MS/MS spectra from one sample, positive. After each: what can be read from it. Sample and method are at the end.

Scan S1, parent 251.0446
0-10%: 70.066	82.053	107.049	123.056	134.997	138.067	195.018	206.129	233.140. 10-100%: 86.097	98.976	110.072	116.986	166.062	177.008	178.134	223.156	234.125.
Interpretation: Low-mass fragments fit 110.072 C5H8N3+, 86.097 C5H12N+. Possible markers: 110.072 (histidine immonium), 86.097 (leucine or isoleucine immonium). Retention 1.8 min.

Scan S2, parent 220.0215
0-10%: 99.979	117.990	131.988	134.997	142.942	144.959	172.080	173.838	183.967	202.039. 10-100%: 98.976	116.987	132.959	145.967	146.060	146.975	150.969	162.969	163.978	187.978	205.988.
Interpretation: Likely inorganic or metal-containing ion. (p = 0.80). Retention 1.8 min.

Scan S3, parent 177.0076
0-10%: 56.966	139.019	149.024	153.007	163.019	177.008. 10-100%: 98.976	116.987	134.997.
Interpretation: Likely calcium adduct ion: CaC4H9O5+. (p = 0.91). Retention 1.7 min.

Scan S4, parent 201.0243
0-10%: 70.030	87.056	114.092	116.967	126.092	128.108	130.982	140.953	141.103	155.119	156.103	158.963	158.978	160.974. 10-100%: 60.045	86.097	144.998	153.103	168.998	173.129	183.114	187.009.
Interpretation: Precursor loses CH4O to 168.998. Retention 1.7 min.

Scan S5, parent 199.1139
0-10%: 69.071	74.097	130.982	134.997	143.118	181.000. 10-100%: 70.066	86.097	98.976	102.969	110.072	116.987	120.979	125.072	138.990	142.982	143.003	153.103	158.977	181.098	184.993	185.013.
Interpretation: No confident match or formula. Retention 1.9 min.

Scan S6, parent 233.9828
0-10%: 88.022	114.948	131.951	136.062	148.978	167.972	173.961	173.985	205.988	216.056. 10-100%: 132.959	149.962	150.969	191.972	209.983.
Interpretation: Likely inorganic or metal-containing ion. (p = 0.80). Retention 1.8 min.

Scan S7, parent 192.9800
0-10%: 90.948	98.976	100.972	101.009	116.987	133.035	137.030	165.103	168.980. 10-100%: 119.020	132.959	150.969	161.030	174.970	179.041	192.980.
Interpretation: Likely iron adduct ion: FeC4H9O5+. (p = 0.91). Retention 1.8 min.

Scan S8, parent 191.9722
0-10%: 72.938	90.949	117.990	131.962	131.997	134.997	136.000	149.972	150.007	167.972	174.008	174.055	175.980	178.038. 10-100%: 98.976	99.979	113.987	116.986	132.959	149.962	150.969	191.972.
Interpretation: Likely inorganic or metal-containing ion. (p = 0.80). Retention 1.8 min.

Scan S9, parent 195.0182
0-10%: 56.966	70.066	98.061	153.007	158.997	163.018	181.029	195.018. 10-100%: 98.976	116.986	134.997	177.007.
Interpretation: Likely calcium adduct ion: CaC4H11O6+. (p = 0.76). Retention 2.3 min.

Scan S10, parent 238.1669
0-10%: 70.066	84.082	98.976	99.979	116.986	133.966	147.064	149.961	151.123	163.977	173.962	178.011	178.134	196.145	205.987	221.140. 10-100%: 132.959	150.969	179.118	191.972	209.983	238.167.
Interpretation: Ion formula probably C11H20N5O+. The call may need more than this one scan. Much of the strong signal is not assigned to this ion. Retention 1.8 min.

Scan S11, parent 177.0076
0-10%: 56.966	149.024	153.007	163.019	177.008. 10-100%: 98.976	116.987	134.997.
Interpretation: Likely calcium adduct ion: CaC4H9O5+. (p = 0.91). Retention 2.1 min.

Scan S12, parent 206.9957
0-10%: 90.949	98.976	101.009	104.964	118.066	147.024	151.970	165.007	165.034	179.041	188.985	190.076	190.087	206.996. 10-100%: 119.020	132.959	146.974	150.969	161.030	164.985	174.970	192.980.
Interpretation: Precursor loses CH4O to 174.970, C2H2O to 164.985, C2H4O2 to 146.974. Retention 1.7 min.

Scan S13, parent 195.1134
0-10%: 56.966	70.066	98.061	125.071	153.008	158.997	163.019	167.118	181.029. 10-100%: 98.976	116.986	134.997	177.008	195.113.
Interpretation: Ion formula probably C10H15N2O2+. Much of the strong signal is not assigned to this ion. Retention 1.8 min.

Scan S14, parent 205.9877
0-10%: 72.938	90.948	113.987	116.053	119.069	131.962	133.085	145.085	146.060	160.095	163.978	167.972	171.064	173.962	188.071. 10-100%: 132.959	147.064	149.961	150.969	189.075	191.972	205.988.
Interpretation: Likely iron adduct ion: FeC5H10O5+. (p = 0.94). Retention 2.3 min.

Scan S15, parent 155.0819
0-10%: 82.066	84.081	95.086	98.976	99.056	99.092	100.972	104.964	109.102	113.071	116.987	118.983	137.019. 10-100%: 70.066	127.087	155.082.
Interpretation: [M+H]+ of C7H10N2O2; probably Cyclo-prolylglycine, O=C1NCC(=O)N2CCCC12 or a near isomer. Likely class: Carboxylic acids and derivatives. (p = 0.88). Retention 1.8 min.
Possible structures for C7H10N2O2 [M+H]+ (probability): Cyclo-prolylglycine, O=C1NCC(=O)N2CCCC12 88% | something else 12%
Annotated peaks: 70.066 C4H8N+ (C3H3NO2 lost) | 82.066 C5H8N+ (C2H3NO2 lost) | 84.081 C5H10N+ (C2HNO2 lost) | 99.056 C4H7N2O+ (C3H4O lost) | 99.092 C5H11N2+ (C2O2 lost) | 113.071 C5H9N2O+ (C2H2O lost) | 127.087 C6H11N2O+ (CO lost) | 155.082 C7H11N2O2+ (precursor)

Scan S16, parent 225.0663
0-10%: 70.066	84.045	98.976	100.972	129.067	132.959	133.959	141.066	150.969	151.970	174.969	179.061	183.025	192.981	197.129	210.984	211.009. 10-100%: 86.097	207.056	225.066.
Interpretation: Tentatively phenazine-1-carboxylic acid, O=C(O)c1cccc2nc3ccccc3nc12 (C13H8N2O2, [M+H]+). Likely class: Diazanaphthalenes. (p = 0.57). Retention 2.3 min.
Possible structures for C13H8N2O2 [M+H]+ (probability): phenazine-1-carboxylic acid, O=C(O)c1cccc2nc3ccccc3nc12 57% | something else 43%
Annotated peaks: 179.061 C12H7N2+ (CH2O2 lost) | 207.056 C13H7N2O+ (H2O lost) | 225.066 C13H9N2O2+ (precursor)

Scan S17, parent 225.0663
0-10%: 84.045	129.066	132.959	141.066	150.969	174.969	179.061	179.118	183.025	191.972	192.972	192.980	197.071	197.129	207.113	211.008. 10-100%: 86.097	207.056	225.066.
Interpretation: Tentatively phenazine-1-carboxylic acid, O=C(O)c1cccc2nc3ccccc3nc12 (C13H8N2O2, [M+H]+). Likely class: Diazanaphthalenes. (p = 0.57). Retention 1.9 min.
Possible structures for C13H8N2O2 [M+H]+ (probability): phenazine-1-carboxylic acid, O=C(O)c1cccc2nc3ccccc3nc12 57% | something else 43%
Annotated peaks: 179.061 C12H7N2+ (CH2O2 lost) | 207.056 C13H7N2O+ (H2O lost) | 225.066 C13H9N2O2+ (precursor)

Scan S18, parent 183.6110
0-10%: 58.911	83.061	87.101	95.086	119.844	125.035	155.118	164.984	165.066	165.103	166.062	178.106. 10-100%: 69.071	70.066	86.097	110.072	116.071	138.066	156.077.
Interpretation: No annotation. Retention 2.2 min.

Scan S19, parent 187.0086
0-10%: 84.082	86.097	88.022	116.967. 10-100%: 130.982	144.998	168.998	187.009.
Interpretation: Likely inorganic or metal-containing ion. This scan alone may not settle the call. (p = 0.78). Retention 1.8 min.

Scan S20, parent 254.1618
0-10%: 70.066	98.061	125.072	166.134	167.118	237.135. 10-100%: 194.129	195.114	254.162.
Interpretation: Tentatively Verpacamide A, NC(N)=NCCCC1NC(=O)C2CCCN2C1=O or a related isomer (C11H19N5O2, [M+H]+). Likely class: Carboxylic acids and derivatives. (p = 0.60). Retention 1.7 min.
Possible structures for C11H19N5O2 [M+H]+ (probability): Verpacamide A, NC(N)=NCCCC1NC(=O)C2CCCN2C1=O 60% | something else 40%
Annotated peaks: 167.118 C9H15N2O+ (C2H5N3O lost) | 194.129 C10H16N3O+ (CH4N2O lost) | 195.114 C10H15N2O2+ (CH5N3 lost) | 237.135 C11H17N4O2+ (NH3 lost) | 254.162 C11H20N5O2+ (precursor)

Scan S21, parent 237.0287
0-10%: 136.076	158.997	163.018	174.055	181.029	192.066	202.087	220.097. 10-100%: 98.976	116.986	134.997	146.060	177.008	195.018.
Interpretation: Likely calcium adduct ion: CaC7H12NO4Na+. (p = 0.77). Retention 2.3 min.

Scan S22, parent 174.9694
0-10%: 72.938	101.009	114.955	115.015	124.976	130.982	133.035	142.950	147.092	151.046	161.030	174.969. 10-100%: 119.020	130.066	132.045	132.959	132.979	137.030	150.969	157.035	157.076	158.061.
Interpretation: Likely inorganic or metal-containing ion. This scan alone may not settle the call. (p = 0.78). Retention 1.8 min.

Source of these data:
Organism: Pseudomonas frederiksbergensis
Instrument: Q Exactive
Preparation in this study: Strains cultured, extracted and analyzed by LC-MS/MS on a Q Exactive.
Strain: OS210
Title: Tiny Earth JGI strains Batch 1
Accession: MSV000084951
